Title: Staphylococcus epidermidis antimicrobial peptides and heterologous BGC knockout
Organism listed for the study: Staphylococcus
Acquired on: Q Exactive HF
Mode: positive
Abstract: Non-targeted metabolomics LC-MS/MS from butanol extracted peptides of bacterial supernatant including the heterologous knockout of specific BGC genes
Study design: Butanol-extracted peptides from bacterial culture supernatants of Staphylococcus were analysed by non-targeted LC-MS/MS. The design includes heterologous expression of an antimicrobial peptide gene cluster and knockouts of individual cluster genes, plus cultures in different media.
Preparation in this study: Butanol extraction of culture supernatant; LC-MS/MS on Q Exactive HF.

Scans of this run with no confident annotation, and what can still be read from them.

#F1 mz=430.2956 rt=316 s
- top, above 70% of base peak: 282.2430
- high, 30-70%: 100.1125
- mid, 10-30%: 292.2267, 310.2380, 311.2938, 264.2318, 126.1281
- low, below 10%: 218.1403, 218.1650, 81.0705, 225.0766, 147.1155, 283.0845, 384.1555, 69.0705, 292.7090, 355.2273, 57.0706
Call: Formula candidates: C26H40NO4+ (50% of fragment height). The first would be C26H39NO4 as [M+H]+. Under C26H40NO4+: fragments: 310.2380 C18H32NO3+, 282.2430 C17H32NO2+, 126.1281 C8H16N+, 100.1125 C6H14N+, 81.0705 C6H9+.

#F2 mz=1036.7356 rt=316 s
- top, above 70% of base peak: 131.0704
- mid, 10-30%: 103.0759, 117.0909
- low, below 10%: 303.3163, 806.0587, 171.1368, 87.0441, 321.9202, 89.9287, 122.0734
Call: Small ions: 131.0704 C6H11O3+, 117.0909 C6H13O2+, 103.0759 C5H11O2+, 87.0441 C4H7O2+.

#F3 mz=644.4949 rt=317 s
- top, above 70% of base peak: 89.0602 [C4H9O2+]
- high, 30-70%: 133.0860 [C6H13O3+]
- mid, 10-30%: 57.0705 [C4H9+], 71.0861 [C5H11+], 85.1017 [C6H13+]
- low, below 10%: 87.0445 [C4H7O2+], 73.0654 [C4H9O+], 177.1124 [C8H17O4+], 117.0909 [C6H13O2+], 107.0709, 97.1016, 69.0704, 74.0971, 83.0861, 99.1174
Call: Tentatively CCCCCCCCCCCCOCCOCCOCCOCCOCCOCCOCCOCCOCCOCCO or a related isomer (C32H66O11, [M+NH4]+). Likely class: Organooxygen compounds. Estimated probability 0.54.
Structure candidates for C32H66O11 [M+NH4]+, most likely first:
- CCCCCCCCCCCCOCCOCCOCCOCCOCCOCCOCCOCCOCCOCCO: 0.54
- not listed: 0.46

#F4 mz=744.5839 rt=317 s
- top, above 70% of base peak: 74.0970
- mid, 10-30%: 129.0913 [C7H13O2+], 57.0706 [C4H9+]
- low, below 10%: 219.0732, 89.0604 [C4H9O2+], 59.0498 [C3H7O+], 219.0485, 303.3240, 603.5342, 97.1015, 81.0704, 540.3544, 212.0512, 544.1802
Call: Tentative composition C38H82NO12+. A better scan would help confirm this. Estimated probability 0.82.

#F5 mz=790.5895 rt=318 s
- top, above 70% of base peak: 59.0498 [C3H7O+]
- high, 30-70%: 89.0602 [C4H9O2+]
- mid, 10-30%: 117.0912 [C6H13O2+], 133.0860 [C6H13O3+], 217.0927, 71.0860 [C5H11+], 57.0705 [C4H9+]
- low, below 10%: 87.0445 [C4H7O2+], 85.1018 [C6H13+], 57.0342 [C3H5O+], 115.0758 [C6H11O2+], 74.0970, 303.3207, 175.1328, 99.0808, 69.0706, 73.0656, 585.8031
Call: Likely formula C39H80O14 ([M+NH4]+, ion C39H84NO14+). Estimated probability 0.76.
Structure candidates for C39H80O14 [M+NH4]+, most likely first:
- CCCCCCCCCCOCC(C)OCC(C)OCC(C)OCCOCCOCCOCCOCCOCCOCCOCCOCCOCCO (in silico): 0.15
- CCCCCCCCCCCCCOCCOCCOCCOCCOCCOCCOCCOCCOCCOCCOCCOCCOCCO: 0.03
- not listed: 0.82

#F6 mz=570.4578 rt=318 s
- top, above 70% of base peak: 89.0602 [C4H9O2+]
- high, 30-70%: 57.0706 [C4H9+], 71.0861 [C5H11+], 133.0859 [C6H13O3+], 85.1017 [C6H13+]
- mid, 10-30%: 177.1129 [C8H17O4+]
- low, below 10%: 73.0653 [C4H9O+], 219.0568, 69.0705 [C5H9+], 117.0915 [C6H13O2+], 99.1169 [C7H15+], 74.0970, 111.1171 [C8H15+], 87.0444 [C4H7O2+], 219.0812, 103.0394, 83.0857, 59.0499
Call: Tentatively CCCCCCCCCCCCCOCCOCCOCCOCCOCCOCCOCCOCCO or a related isomer (C29H60O9, [M+NH4]+). Likely class: Organooxygen compounds. Estimated probability 0.53.
Structure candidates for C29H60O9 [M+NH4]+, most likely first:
- CCCCCCCCCCCCCOCCOCCOCCOCCOCCOCCOCCOCCO: 0.53
- CC(C)CCCCCCCCCCOCCOCCOCCOCCOCCOCCOCCOCCO: 0.05
- CCCCCCCCCCCC(C)OCCOCCOCCOCCOCCOCCOCCOCCO: 0.04
- not listed: 0.38

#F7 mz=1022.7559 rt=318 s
- top, above 70% of base peak: 117.0912 [C6H13O2+]
- mid, 10-30%: 175.1328 [C9H19O3+], 99.0808 [C6H11O+], 115.0756 [C6H11O2+]
- low, below 10%: 87.0445 [C4H7O2+], 101.0964 [C6H13O+], 233.1743, 97.0651, 157.1224, 81.0702
Call: [M+NH4]+ of C51H104O18; best candidate, uncertain: CC(O)COC(C)COC(C)COC(C)COC(C)COC(C)COC(C)COC(C)COC(C)COC(C)COC(C)COC(C)COC(C)COC(C)COC(C)COC(C)COC(C)CO. Estimated probability 0.61.
Structure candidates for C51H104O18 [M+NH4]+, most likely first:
- CC(O)COC(C)COC(C)COC(C)COC(C)COC(C)COC(C)COC(C)COC(C)COC(C)COC(C)COC(C)COC(C)COC(C)COC(C)COC(C)COC(C)CO: 0.61
- not listed: 0.39

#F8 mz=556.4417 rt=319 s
- top, above 70% of base peak: 89.0602 [C4H9O2+]
- high, 30-70%: 133.0860 [C6H13O3+]
- mid, 10-30%: 57.0705 [C4H9+], 71.0861 [C5H11+], 85.1017 [C6H13+]
- low, below 10%: 73.0654 [C4H9O+], 177.1120 [C8H17O4+], 87.0446 [C4H7O2+], 303.3222, 117.0914 [C6H13O2+], 59.0499 [C3H7O+], 97.1017, 107.0707, 99.1170, 111.1167
Call: Likely Octaethylene glycol monododecyl ether, CCCCCCCCCCCCOCCOCCOCCOCCOCCOCCOCCOCCO or a close isomer (C28H58O9, [M+NH4]+). Likely class: Organooxygen compounds. Estimated probability 0.74.
Structure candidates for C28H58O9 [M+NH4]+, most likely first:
- Octaethylene glycol monododecyl ether, CCCCCCCCCCCCOCCOCCOCCOCCOCCOCCOCCOCCO: 0.74
- not listed: 0.26
